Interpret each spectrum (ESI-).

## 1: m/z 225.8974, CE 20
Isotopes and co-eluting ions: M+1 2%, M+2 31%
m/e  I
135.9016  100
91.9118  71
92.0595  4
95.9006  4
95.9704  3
Reads as inorganic or metal-containing ion. A better scan would help confirm this. RT = 449 s

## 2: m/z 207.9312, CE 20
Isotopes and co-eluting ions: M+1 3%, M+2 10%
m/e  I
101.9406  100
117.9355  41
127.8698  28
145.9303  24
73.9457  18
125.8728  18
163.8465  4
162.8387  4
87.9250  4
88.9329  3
Reads as inorganic or metal-containing ion. RT = 449 s

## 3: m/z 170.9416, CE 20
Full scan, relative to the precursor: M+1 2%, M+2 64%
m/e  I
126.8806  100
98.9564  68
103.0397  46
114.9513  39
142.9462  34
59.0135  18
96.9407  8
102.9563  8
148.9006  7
Reads as inorganic or metal-containing ion. RT = 450 s

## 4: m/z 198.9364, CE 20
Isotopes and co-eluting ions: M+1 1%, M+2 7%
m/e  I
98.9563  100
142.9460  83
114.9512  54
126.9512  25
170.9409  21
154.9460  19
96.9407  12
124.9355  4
Reads as inorganic or metal-containing ion. RT = 450 s

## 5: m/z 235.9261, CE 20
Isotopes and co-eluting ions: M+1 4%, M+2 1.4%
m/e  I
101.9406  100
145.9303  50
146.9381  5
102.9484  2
Reads as inorganic or metal-containing ion. RT = 451 s

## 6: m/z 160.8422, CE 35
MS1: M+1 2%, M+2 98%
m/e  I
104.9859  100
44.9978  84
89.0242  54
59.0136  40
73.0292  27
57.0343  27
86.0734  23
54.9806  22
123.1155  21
Unassigned. RT = 451 s

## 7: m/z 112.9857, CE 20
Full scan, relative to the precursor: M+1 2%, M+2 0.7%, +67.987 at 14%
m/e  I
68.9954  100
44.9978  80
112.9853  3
Likely Trifluoroacetic acid, O=C(O)C(F)(F)F (C2HF3O2, [M-H]-). Likely class: Carboxylic acids and derivatives. RT = 451 s.
Chance of each structure for C2HF3O2 [M-H]-: Trifluoroacetic acid, O=C(O)C(F)(F)F 81%; none of these 19%
Peaks: 68.9954 CF3- (CO2 lost); 112.9853 C2F3O2- (precursor)

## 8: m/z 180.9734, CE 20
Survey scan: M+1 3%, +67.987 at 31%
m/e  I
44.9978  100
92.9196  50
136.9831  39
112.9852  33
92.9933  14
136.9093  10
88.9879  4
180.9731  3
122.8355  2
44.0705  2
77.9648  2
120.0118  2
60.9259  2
Reads as inorganic or metal-containing ion. RT = 452 s

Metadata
Species: Homo sapiens
Instrument: Thermo Orbitrap Fusion Lumos Tribrid
Preparation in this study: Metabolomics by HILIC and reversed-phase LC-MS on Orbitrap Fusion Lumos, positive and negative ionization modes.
Treatment: untreated control
Material: CAR-T cells
Health: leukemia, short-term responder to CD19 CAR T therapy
Method: reversed-phase negative mode
Study: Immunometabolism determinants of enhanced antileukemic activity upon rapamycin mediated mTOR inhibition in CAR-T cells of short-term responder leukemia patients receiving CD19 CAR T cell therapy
